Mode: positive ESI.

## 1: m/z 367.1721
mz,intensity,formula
95.0859,92,C7H11+
109.1015,97,C8H13+
117.0547,999,C5H9O3+
121.0626,289,C6H10NaO+
121.1007,97,C9H13+
123.0416,810,C5H8NaO2+
123.0805,151,C8H11O+
124.9379,94,
125.0209,106,C4H6NaO3+
137.0574,617,C6H10NaO2+
149.0960,133,C10H13O+
162.9978,167,
163.0734,84,C8H12NaO2+
165.0526,103,C7H10NaO3+
177.0897,129,C9H14NaO2+
179.0684,352,C8H12NaO3+
181.0833,121,C8H14NaO3+
193.0834,194,C9H14NaO3+
195.0990,152,C9H16NaO3+
223.0938,78,C10H16NaO4+
237.1095,906,C11H18NaO4+
265.1417,76,C13H22NaO4+
279.1566,89,C14H24NaO4+ (C3H4O3 lost)
293.1357,200,C14H22NaO5+ (C3H6O2 lost)
309.1306,130,C14H22NaO6+ (C3H6O lost)
309.1676,147,C15H26NaO5+ (C2H2O2 lost)
352.1822,129,
367.1706,520,precursor
Result: Tentative composition C17H28NaO7+. It comes off at 10.8 min.

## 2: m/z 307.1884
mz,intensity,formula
87.0443,31,C4H7O2+
107.0857,28,C8H11+
115.0391,152,C5H7O3+
119.0858,33,C9H11+
121.1013,24,C9H13+
133.1012,43,C10H13+
145.1013,39,C11H13+
149.0961,25,C10H13O+
159.0807,26,C11H11O+
159.1172,25,C12H15+
163.1119,34,C11H15O+
173.0963,44,
177.0912,28,
187.1481,44,C14H19+
191.1068,163,
201.0917,35,
205.1227,34,C13H17O2+
215.1437,33,C15H19O+ (CH9NaO3 lost)
219.1017,145,
229.1592,71,C16H21O+ (H7NaO3 lost)
233.1170,28,
233.1535,27,C15H21O2+ (CH7NaO2 lost)
247.1696,382,C16H23O2+ (H5NaO2 lost)
251.1278,46,
257.1538,29,
275.1643,239,
289.1796,46,
307.1884,999,precursor
Result: C16H28NaO4+; most likely C16H28O4 as [M+Na]+. No structure assigned. This scan alone may not settle the call. It comes off at 9.9 min.

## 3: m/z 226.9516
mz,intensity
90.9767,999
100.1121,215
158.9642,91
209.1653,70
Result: Likely inorganic or metal-containing ion. It comes off at 10.9 min.

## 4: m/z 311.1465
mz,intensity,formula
81.0700,44,C6H9+
83.0855,57,C6H11+
93.0697,51,C7H9+
95.0857,100,C7H11+
97.0650,71,C6H9O+
99.0440,52,C5H7O2+
107.0490,72,C7H7O+
107.0854,52,C8H11+
109.1012,80,C8H13+
111.0804,52,C7H11O+
121.0626,89,C6H10NaO+
121.1012,84,C9H13+
123.0416,545,C5H8NaO2+
123.0805,88,C8H11O+
123.1170,76,C9H15+
125.0207,71,C4H6NaO3+
137.0575,181,C6H10NaO2+
139.0742,52,
179.0680,196,C8H12NaO3+
181.0839,394,C8H14NaO3+
193.0836,229,C9H14NaO3+
195.0989,55,C9H16NaO3+
209.1157,47,C10H18NaO3+
223.0936,75,C10H16NaO4+ (C4H8O2 lost)
237.1099,600,C11H18NaO4+ (C3H6O2 lost)
253.1044,91,C11H18NaO5+ (C3H6O lost)
253.1412,89,C12H22NaO4+ (C2H2O2 lost)
311.1460,999,precursor
Result: C14H24NaO6+; most likely C14H24O6 as [M+Na]+. No structure assigned. It comes off at 10.6 min.

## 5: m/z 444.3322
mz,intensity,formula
89.0598,660,
93.0700,150,C7H9+
95.0492,63,C6H7O+
95.0857,107,C7H11+
97.0649,96,C6H9O+
107.0856,93,C8H11+
109.0648,61,C7H9O+
109.1013,127,C8H13+
113.0597,86,C6H9O2+
121.0648,725,C8H9O+
121.1012,93,C9H13+
123.0417,86,
123.0804,159,C8H11O+
123.1169,107,C9H15+
133.0861,610,
133.1013,84,C10H13+
135.0804,70,C9H11O+
137.0966,68,C9H13O+
147.0805,126,C10H11O+
149.0963,106,C10H13O+
163.1121,66,C11H15O+
165.0911,460,C10H13O2+
177.1121,79,
209.1170,170,C12H17O3+
233.1904,112,C16H25O+
277.2148,137,
315.1805,999,C16H27O6+
427.3058,177,C24H43O6+ (NH3 lost)
Result: Tentatively CC(C)(C)CC(C)(C)c1ccc(OCCOCCOCCOCCOCCO)cc1 (C24H42O6, [M+NH4]+). It comes off at 10.5 min.
Ranked candidates for C24H42O6 [M+NH4]+: CC(C)(C)CC(C)(C)c1ccc(OCCOCCOCCOCCOCCO)cc1 (0.55); other (0.45)

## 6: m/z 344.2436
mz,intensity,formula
87.0441,52,C4H7O2+
89.0599,25,
95.0855,27,
115.0391,999,C5H7O3+
133.1012,57,C10H13+
135.0804,68,C9H11O+
147.1169,20,
175.1122,29,
193.1225,190,
207.1383,27,
225.1487,253,C13H21O3+
239.1281,23,
249.1853,56,C16H25O2+ (C2H9NO3 lost)
281.2114,354,C17H29O3+ (CH5NO2 lost)
Result: Tentative composition C18H34NO5+. It comes off at 10.0 min.

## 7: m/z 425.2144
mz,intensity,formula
95.0855,30,
97.0647,28,
107.0853,30,
109.1013,39,
121.0627,59,C6H10NaO+
123.0417,321,C5H8NaO2+
123.0805,41,C8H11O+
135.1167,35,
137.0570,119,C6H10NaO2+
177.0889,52,C9H14NaO2+
179.0684,126,C8H12NaO3+
179.1029,29,
181.0834,68,C8H14NaO3+
193.0838,76,C9H14NaO3+
195.0996,94,C9H16NaO3+
197.0787,40,C8H14NaO4+
209.0778,52,C9H14NaO4+
223.0944,37,
235.1306,48,C12H20NaO3+
237.1098,350,C11H18NaO4+
253.1041,35,
253.1410,45,C12H22NaO4+
277.1406,36,
293.1364,41,C14H22NaO5+
295.1513,131,C14H24NaO5+
351.1773,59,C17H28NaO6+ (C3H6O2 lost)
357.1475,999,
425.2145,350,precursor
Result: C20H34NaO8+; most likely C20H34O8 as [M+Na]+. No structure assigned. It comes off at 10.8 min.

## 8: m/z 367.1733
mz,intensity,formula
93.0699,103,C7H9+
95.0855,118,C7H11+
97.0646,88,C6H9O+
109.1010,169,C8H13+
111.0804,102,C7H11O+
121.0625,220,C6H10NaO+
121.1011,120,C9H13+
123.0416,967,C5H8NaO2+
123.0804,200,C8H11O+
125.0210,125,C4H6NaO3+
133.1011,123,C10H13+
137.0573,776,C6H10NaO2+
163.0733,102,C8H12NaO2+
177.0892,103,C9H14NaO2+
179.0680,434,C8H12NaO3+
181.0839,112,C8H14NaO3+
193.0842,236,C9H14NaO3+
195.0997,211,C9H16NaO3+
209.0785,98,C9H14NaO4+
223.0941,93,C10H16NaO4+
235.0938,95,C11H16NaO4+
235.1316,101,
237.1098,999,C11H18NaO4+
293.1349,192,
309.1302,143,C14H22NaO6+ (C3H6O lost)
309.1675,132,C15H26NaO5+ (C2H2O2 lost)
352.1815,122,
367.1685,382,precursor
Result: Tentative composition C17H28NaO7+. It comes off at 10.5 min.

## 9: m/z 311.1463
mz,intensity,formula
80.0233,45,
83.0856,43,C6H11+
95.0469,42,C4H8NaO+
95.0853,69,C7H11+
97.0648,59,C6H9O+
99.0436,46,C5H7O2+
107.0853,42,C8H11+
109.1012,108,C8H13+
121.0622,84,C6H10NaO+
123.0416,584,C5H8NaO2+
123.0803,123,C8H11O+
123.1164,56,C9H15+
125.0203,61,C4H6NaO3+
137.0574,205,C6H10NaO2+
139.0739,52,C6H12NaO2+
153.0519,37,C6H10NaO3+
175.0338,107,
179.0677,200,C8H12NaO3+
181.0837,378,C8H14NaO3+
193.0834,218,C9H14NaO3+
195.1008,98,C11H15O3+
195.1157,37,
197.0783,44,C8H14NaO4+
223.0950,92,C10H16NaO4+ (C4H8O2 lost)
237.1097,687,C11H18NaO4+ (C3H6O2 lost)
253.1049,88,C11H18NaO5+ (C3H6O lost)
253.1399,76,
311.1455,999,precursor
Result: C14H24NaO6+; most likely C14H24O6 as [M+Na]+. No structure assigned. It comes off at 10.7 min.

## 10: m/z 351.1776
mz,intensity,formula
81.0698,28,C6H9+
85.0647,27,C5H9O+
95.0857,57,C7H11+
97.0647,37,C6H9O+
109.1010,60,C8H13+
121.1009,42,C9H13+
123.0417,212,C5H8NaO2+
123.0801,33,C8H11O+
123.1166,35,C9H15+
137.0951,28,
179.0666,74,
181.0829,43,C8H14NaO3+
193.0827,90,C9H14NaO3+
221.1140,30,C11H18NaO3+
233.1136,107,
235.0942,228,C11H16NaO4+
235.1296,32,C12H20NaO3+
237.1086,109,
249.1455,34,C13H22NaO3+
251.1241,48,
275.1294,26,
277.1412,34,C14H22NaO4+ (C3H6O2 lost)
283.1128,36,
291.1231,43,
291.1559,99,C15H24NaO4+ (C2H4O2 lost)
293.1361,643,C14H22NaO5+ (C3H6O lost)
293.1685,29,
351.1772,999,precursor
Result: C17H28NaO6+; most likely C17H28O6 as [M+Na]+. No structure assigned. It comes off at 10.8 min.

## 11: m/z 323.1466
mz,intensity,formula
81.0701,14,C6H9+
95.0854,15,C7H11+
97.0647,14,C6H9O+
98.9841,32,
109.0648,17,C7H9O+
109.1012,33,C8H13+
111.0808,14,C7H11O+
113.0598,14,C6H9O2+
121.1011,23,C9H13+
123.0418,66,C5H8NaO2+
123.0804,22,C8H11O+
137.0576,31,C6H10NaO2+
137.0958,14,C9H13O+
177.0889,49,C9H14NaO2+
179.0673,18,C8H12NaO3+
191.0679,26,C9H12NaO3+
193.0836,66,C9H14NaO3+
205.0829,16,C10H14NaO3+
209.0785,46,C9H14NaO4+
219.0989,21,C11H16NaO3+
223.0940,16,C10H16NaO4+
235.1305,130,C12H20NaO3+ (C3H4O3 lost)
237.1111,31,
249.1099,16,C12H18NaO4+ (C3H6O2 lost)
249.1639,44,
265.1047,315,C12H18NaO5+ (C3H6O lost)
277.1411,21,C14H22NaO4+ (CH2O2 lost)
323.1467,999,precursor
Result: C15H24NaO6+; most likely C15H24O6 as [M+Na]+. No structure assigned. It comes off at 10.9 min.

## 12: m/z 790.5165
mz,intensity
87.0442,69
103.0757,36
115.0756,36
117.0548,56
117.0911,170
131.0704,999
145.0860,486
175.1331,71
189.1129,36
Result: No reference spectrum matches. No confident formula. By mass alone: 145.0860 C7H13O3+, 131.0704 C6H11O3+, 117.0911 C6H13O2+, 117.0548 C5H9O3+, 87.0442 C4H7O2+. It comes off at 10.1 min.

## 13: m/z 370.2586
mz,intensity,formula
87.0442,105,C4H7O2+
103.0390,423,C4H7O3+
105.0699,112,C8H9+
121.0648,150,C8H9O+
121.1012,72,C9H13+
123.0805,50,C8H11O+
133.0648,382,C9H9O+
135.0804,197,C9H11O+
139.0753,72,C8H11O2+
149.0599,123,C9H9O2+
149.0962,691,C10H13O+
159.0805,29,
177.0910,999,C11H13O2+
195.1016,68,C11H15O3+
223.0966,152,
241.1072,594,C12H17O5+
Result: C20H36NO5+; most likely C20H32O5 as [M+NH4]+. No structure assigned. It comes off at 10.4 min.
Ranked candidates for C20H32O5 [M+NH4]+: CC(C)(C)CC(C)(C)c1ccc(OCCOCCOCC(=O)O)cc1 (in silico) (0.13); CCCCCC(C)(C)c1ccc(OCCOCCOCC(=O)O)cc1 (0.10); 2-[2-[2-(4-octylphenoxy)ethoxy]ethoxy]acetic acid, CCCCCCCCc1ccc(OCCOCCOCC(=O)O)cc1 (0.03); other (0.74)

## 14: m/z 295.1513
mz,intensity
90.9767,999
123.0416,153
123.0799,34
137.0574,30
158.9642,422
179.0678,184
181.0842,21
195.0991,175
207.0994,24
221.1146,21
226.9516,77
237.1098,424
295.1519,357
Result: Tentative composition C14H24NaO5+. It comes off at 10.8 min.

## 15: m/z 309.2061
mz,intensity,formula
81.0700,198,C6H9+
83.0857,313,C6H11+
85.0284,263,C4H5O2+
93.0700,221,C7H9+
95.0859,372,C7H11+
107.0856,238,C8H11+
109.0649,177,C7H9O+
109.1013,585,C8H13+
115.0389,843,C5H7O3+
121.1013,255,C9H13+
123.0418,498,
123.0801,393,C8H11O+
123.1169,208,C9H15+
133.1012,398,C10H13+
137.0590,553,C8H9O2+
163.0732,210,
165.0545,354,C9H9O3+
175.1120,259,C12H15O+
179.0681,600,
179.1068,261,C11H15O2+
193.0836,255,
193.1227,791,C12H17O2+
221.1169,942,C13H17O3+ (C5H12O lost)
249.1846,281,C16H25O2+ (C2H4O2 lost)
251.0889,400,
251.1252,999,
253.1448,307,
281.2113,507,C17H29O3+ (CO lost)
Result: The ion is C18H29O4+. It comes off at 10.6 min.

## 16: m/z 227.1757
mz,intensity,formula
83.0858,45,C6H11+
90.9768,854,
95.0856,22,
100.1122,999,C6H14N+
107.0856,22,
109.0651,31,
109.1014,20,
121.1012,33,
123.0806,36,
158.9643,71,
209.1652,302,C12H21N2O+ (H2O lost)
227.1758,435,precursor
Result: Tentatively 1,8-diazacyclotetradecane-2,7-dione, O=C1CCCCC(=O)NCCCCCCN1 (C12H22N2O2, [M+H]+). This scan alone may not settle the call. It comes off at 10.2 min.
Ranked candidates for C12H22N2O2 [M+H]+: 1,8-diazacyclotetradecane-2,7-dione, O=C1CCCCC(=O)NCCCCCCN1 (0.59); other (0.41)

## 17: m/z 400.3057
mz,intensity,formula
89.0597,407,
93.0698,59,C7H9+
121.0647,598,C8H9O+
133.0858,226,
147.0803,56,C10H11O+
165.0910,409,C10H13O2+
177.1122,54,
183.1015,40,
209.1171,114,C12H17O3+
227.1277,25,
233.1900,55,
271.1539,999,C14H23O5+ (piece *c1ccc(OCCOCCOCCOCCO)cc1)
277.2161,51,
383.2790,89,C22H39O5+ (NH3 lost)
Result: [M+NH4]+ of C22H38O5, probably Triton X-45(n=4), CC(C)(C)CC(C)(C)c1ccc(OCCOCCOCCOCCO)cc1. Class: Benzene and substituted derivatives. It comes off at 10.4 min.
Ranked candidates for C22H38O5 [M+NH4]+: Triton X-45(n=4), CC(C)(C)CC(C)(C)c1ccc(OCCOCCOCCOCCO)cc1 (0.79); other (0.21)

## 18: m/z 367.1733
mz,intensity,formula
105.0699,42,C8H9+
109.0649,32,
109.1011,50,C8H13+
117.0547,999,C5H9O3+
121.0642,124,C8H9O+
121.1010,54,C9H13+
123.0417,356,C5H8NaO2+
123.0805,72,C8H11O+
125.0211,49,C4H6NaO3+
133.0649,77,C9H9O+
135.0807,52,C9H11O+
137.0574,222,C6H10NaO2+
149.0597,31,
149.0963,131,C10H13O+
162.9977,40,
165.0910,35,
177.0906,137,C11H13O2+
179.0679,158,C8H12NaO3+
181.0835,43,C8H14NaO3+
193.0838,75,C9H14NaO3+
195.0993,67,C9H16NaO3+
209.0786,33,
237.1100,397,C11H18NaO4+
255.1228,102,C13H19O5+
293.1358,90,C14H22NaO5+ (C3H6O2 lost)
309.1311,61,C14H22NaO6+ (C3H6O lost)
309.1675,65,C15H26NaO5+ (C2H2O2 lost)
367.1712,234,precursor
Result: Tentative composition C17H28NaO7+. It comes off at 10.8 min.

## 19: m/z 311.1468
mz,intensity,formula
81.0701,74,C6H9+
93.0700,67,C7H9+
95.0856,78,C7H11+
97.0648,101,C6H9O+
99.0441,58,C5H7O2+
107.0856,76,C8H11+
109.0649,56,C7H9O+
109.1014,140,C8H13+
111.0805,66,C7H11O+
113.0597,58,C6H9O2+
121.0626,66,C6H10NaO+
121.1014,77,C9H13+
123.0416,542,C5H8NaO2+
123.0805,129,C8H11O+
123.1170,72,C9H15+
125.0208,104,C4H6NaO3+
125.0963,55,C8H13O+
137.0574,203,C6H10NaO2+
139.0747,58,C8H11O2+
179.0684,159,C8H12NaO3+
181.0835,364,C8H14NaO3+
193.0835,189,C9H14NaO3+
195.0990,58,C9H16NaO3+
223.0944,58,C10H16NaO4+ (C4H8O2 lost)
237.1100,593,C11H18NaO4+ (C3H6O2 lost)
253.1051,76,C11H18NaO5+ (C3H6O lost)
253.1422,82,
311.1472,999,precursor
Result: C14H24NaO6+; most likely C14H24O6 as [M+Na]+. No structure assigned. It comes off at 10.5 min.

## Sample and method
Source given for the study: environmental samples
Acquired on: Q Exactive
Material: seawater dissolved organic matter extract
Extract: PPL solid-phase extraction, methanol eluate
Setting: dark incubation experiment
Data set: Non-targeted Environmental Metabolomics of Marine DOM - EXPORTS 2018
